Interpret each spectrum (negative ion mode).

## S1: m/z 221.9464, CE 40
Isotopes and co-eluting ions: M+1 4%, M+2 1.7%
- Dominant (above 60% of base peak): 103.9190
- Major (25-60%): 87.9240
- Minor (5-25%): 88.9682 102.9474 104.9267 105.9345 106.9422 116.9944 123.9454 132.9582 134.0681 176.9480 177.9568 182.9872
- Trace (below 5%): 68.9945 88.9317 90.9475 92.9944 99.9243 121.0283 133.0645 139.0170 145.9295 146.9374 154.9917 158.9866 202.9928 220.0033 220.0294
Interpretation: Reads as inorganic or metal-containing ion. RT 332 s.

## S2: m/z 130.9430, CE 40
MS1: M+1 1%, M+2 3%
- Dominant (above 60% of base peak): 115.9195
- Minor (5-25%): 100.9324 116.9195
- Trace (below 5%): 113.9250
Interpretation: Reads as inorganic or metal-containing ion. RT 334 s.

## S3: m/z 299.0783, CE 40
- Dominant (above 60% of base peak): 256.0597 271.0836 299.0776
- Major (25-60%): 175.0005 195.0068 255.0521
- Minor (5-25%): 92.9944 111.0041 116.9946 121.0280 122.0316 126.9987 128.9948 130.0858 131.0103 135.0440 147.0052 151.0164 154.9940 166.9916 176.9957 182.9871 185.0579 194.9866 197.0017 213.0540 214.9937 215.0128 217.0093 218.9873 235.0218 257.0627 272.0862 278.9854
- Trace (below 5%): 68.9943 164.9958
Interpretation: Likely formula C14H12N4O4 ([M-H]-, ion C14H11N4O4-). The spectrum may be mixed. RT 334 s.

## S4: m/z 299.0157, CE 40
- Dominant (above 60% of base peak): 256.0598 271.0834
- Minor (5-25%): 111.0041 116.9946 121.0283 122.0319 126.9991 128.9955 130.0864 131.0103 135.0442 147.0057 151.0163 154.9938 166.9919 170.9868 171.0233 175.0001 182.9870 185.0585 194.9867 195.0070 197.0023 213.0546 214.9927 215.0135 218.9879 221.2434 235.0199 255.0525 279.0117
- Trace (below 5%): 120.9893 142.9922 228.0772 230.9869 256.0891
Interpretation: Ion formula C8H6F7O4-; adduct and structure open. This scan alone may not settle the call. The spectrum may be mixed. RT 334 s.

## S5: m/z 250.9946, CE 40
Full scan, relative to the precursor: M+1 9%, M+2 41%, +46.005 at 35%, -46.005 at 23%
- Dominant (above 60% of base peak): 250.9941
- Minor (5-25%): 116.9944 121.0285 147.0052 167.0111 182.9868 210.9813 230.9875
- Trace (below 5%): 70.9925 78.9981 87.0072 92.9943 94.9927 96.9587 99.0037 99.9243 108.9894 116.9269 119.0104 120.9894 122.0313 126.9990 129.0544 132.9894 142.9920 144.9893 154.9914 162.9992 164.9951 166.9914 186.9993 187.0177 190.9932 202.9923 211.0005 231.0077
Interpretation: Ion formula probably C7H2F7O2-. RT 334 s.
Peak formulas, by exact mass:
- 70.9925 = C3FO-
- 92.9943 = C3F3-
- 99.0037 = C5HF2-
- 108.9894 = C3F3O-
- 116.9944 = C5F3-
- 119.0104 = C5H2F3-
- 120.9894 = C4F3O-
- 132.9894 = C5F3O-
- 142.9920 = C4F5-
- 154.9914 = C5F5-
- 162.9992 = C4HF6-
- 164.9951 = C6HF4O-
- 166.9914 = C6F5-
- 190.9932 = C5HF6O-
- 202.9923 = C6HF6O-
- 230.9875 = C7HF6O2-
- 250.9941 = C7H2F7O2- precursor

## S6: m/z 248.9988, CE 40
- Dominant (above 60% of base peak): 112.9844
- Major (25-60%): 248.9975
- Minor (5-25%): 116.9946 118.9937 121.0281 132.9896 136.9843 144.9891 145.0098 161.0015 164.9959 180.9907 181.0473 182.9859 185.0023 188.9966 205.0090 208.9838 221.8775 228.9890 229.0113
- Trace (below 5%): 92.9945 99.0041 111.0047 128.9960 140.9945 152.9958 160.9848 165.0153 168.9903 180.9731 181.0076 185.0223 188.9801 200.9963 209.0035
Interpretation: Ion formula probably C7H3F6O3-. This scan alone may not settle the call. The spectrum may be mixed. RT 334 s.
Peak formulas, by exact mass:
- 92.9945 = C3F3-
- 99.0041 = C5HF2-
- 112.9844 = C2F3O2-
- 116.9946 = C5F3-
- 118.9937 = C4HF2O2-
- 132.9896 = C5F3O-
- 136.9843 = C4F3O2-
- 164.9959 = C6HF4O-
- 168.9903 = C5HF4O2-
- 180.9907 = C6HF4O2-
- 182.9859 = C6F5O-
- 188.9966 = C5H2F5O2-
- 205.0090 = C6H3F6O-
- 248.9975 = C7H3F6O3- precursor

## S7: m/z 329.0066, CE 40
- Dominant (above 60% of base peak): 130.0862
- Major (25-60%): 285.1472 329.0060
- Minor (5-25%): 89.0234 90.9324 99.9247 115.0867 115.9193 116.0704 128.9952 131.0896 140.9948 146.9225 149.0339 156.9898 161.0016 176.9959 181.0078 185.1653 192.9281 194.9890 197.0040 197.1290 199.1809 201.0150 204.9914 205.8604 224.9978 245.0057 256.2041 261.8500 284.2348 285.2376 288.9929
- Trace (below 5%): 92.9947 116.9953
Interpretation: Unassigned. The spectrum may be mixed. RT 334 s.

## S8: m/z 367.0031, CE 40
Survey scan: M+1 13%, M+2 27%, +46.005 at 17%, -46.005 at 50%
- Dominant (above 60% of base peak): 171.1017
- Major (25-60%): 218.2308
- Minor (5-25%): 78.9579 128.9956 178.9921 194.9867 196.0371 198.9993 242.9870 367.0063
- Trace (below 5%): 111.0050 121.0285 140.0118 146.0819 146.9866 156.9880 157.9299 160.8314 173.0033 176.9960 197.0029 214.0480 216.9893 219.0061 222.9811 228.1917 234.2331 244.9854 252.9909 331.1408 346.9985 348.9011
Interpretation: Formula candidates: C9H13N4O6P2S-, score 0.11. RT 334 s.

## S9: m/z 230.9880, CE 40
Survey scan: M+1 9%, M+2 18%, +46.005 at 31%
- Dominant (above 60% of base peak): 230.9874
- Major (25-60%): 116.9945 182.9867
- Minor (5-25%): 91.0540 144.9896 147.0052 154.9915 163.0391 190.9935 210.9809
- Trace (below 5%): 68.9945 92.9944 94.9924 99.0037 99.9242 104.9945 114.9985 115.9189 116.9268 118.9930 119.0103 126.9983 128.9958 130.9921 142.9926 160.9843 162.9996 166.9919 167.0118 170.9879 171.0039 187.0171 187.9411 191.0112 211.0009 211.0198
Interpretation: Likely formula C7H2F6O2 ([M-H]-, ion C7HF6O2-). RT 335 s.
Peak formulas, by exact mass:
- 68.9945 = CF3-
- 92.9944 = C3F3-
- 99.0037 = C5HF2-
- 104.9945 = C4F3-
- 114.9985 = C5HF2O-
- 116.9945 = C5F3-
- 130.9921 = C3F5-
- 142.9926 = C4F5-
- 154.9915 = C5F5-
- 210.9809 = C7F5O2-
- 230.9874 = C7HF6O2- precursor

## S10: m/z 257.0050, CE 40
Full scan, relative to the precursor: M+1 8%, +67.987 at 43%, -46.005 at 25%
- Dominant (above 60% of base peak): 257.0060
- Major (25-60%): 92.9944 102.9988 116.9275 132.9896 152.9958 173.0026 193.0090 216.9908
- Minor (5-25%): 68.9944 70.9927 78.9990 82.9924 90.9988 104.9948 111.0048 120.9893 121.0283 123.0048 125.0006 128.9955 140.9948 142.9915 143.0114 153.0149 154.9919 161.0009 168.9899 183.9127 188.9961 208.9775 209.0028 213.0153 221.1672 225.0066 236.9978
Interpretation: Ion formula probably C6H4F7O3-. RT 335 s.
Peak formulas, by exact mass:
- 68.9944 = CF3-
- 70.9927 = C3FO-
- 82.9924 = C4FO-
- 92.9944 = C3F3-
- 102.9988 = C4HF2O-
- 104.9948 = C4F3-
- 120.9893 = C4F3O-
- 123.0048 = C4H2F3O-
- 132.9896 = C5F3O-
- 142.9915 = C4F5-
- 143.0114 = C4H3F4O-
- 152.9958 = C5HF4O-
- 153.0149 = C3H3F6-
- 173.0026 = C5H2F5O-
- 188.9961 = C5H2F5O2-
- 193.0090 = C5H3F6O-
- 209.0028 = C5H3F6O2-
- 213.0153 = C5H4F7O-
- 236.9978 = C6H3F6O3-
- 257.0060 = C6H4F7O3- precursor

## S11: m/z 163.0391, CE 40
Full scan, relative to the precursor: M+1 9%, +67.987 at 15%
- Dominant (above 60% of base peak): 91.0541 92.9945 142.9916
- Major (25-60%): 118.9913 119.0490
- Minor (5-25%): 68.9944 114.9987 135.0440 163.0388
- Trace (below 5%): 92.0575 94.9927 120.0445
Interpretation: Likely formula C9H8O3 ([M-H]-, ion C9H7O3-). Much of the strong signal is not assigned to this ion. RT 335 s.

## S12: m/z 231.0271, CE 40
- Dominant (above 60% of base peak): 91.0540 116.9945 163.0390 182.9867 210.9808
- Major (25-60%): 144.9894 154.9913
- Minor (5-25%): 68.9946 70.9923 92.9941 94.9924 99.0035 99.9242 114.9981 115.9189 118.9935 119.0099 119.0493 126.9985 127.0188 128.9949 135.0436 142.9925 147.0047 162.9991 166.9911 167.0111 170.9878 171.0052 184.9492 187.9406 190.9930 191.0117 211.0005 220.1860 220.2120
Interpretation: Ion formula probably C10H8NaO5-. Another ion of the same compound would help confirm this. The spectrum may be mixed. RT 335 s.
Peak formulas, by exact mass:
- 68.9946 = CH2NaO2-
- 91.0540 = C7H7-
- 119.0099 = C5H4NaO2-
- 119.0493 = C8H7O-
- 135.0436 = C8H7O2-
- 147.0047 = C6H4NaO3-
- 163.0390 = C9H7O3-

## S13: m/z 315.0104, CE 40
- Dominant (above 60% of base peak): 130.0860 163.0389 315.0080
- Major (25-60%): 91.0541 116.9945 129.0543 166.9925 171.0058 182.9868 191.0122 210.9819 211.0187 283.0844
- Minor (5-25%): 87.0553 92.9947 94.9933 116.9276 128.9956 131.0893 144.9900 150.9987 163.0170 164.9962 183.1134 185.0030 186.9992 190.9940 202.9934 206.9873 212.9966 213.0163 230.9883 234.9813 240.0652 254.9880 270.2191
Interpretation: Unknown. The spectrum may be mixed. RT 336 s.

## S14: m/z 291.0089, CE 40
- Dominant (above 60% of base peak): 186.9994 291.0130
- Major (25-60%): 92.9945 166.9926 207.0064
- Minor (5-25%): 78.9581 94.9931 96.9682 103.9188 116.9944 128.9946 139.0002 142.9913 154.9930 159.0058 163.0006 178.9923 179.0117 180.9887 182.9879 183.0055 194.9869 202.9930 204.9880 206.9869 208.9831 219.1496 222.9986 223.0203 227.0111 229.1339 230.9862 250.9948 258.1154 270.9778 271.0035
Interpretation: Losses from the precursor: HF to 271.0035. The spectrum may be mixed. RT 336 s.

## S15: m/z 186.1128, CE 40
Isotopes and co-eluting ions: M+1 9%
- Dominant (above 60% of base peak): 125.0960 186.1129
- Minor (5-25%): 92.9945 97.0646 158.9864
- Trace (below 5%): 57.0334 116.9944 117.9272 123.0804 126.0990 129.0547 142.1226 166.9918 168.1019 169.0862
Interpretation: Likely formula C9H17NO3 ([M-H]-, ion C9H16NO3-). RT 337 s.
Peak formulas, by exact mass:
- 97.0646 = C6H9O-
- 123.0804 = C8H11O-
- 125.0960 = C8H13O-
- 129.0547 = C6H9O3-
- 142.1226 = C8H16NO-
- 186.1129 = C9H16NO3- precursor

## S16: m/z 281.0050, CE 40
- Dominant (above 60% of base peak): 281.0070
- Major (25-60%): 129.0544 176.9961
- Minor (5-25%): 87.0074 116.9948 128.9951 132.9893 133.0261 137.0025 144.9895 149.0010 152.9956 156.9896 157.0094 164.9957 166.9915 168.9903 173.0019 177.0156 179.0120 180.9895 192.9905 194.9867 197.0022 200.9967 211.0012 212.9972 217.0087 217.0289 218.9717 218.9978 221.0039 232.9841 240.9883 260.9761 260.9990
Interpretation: No confident match or formula. The spectrum may be mixed. RT 338 s.

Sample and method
Sample origin: Edwardsiella tarda
MS platform: Agilent 6470A
Preparation in this study: Cells grown in M9 with or without Arg for 5 h, quenched in cold methanol, extracted with methanol, dried, redissolved in 80% methanol; Vanquish UHPLC with C18 column, Orbitrap MS, Compound Discoverer.
Material: Bacterial cells
Treatment: control (no arginine)
Strain: ATCC 15947
Time: 5 h
Medium: M9 minimal medium
Study: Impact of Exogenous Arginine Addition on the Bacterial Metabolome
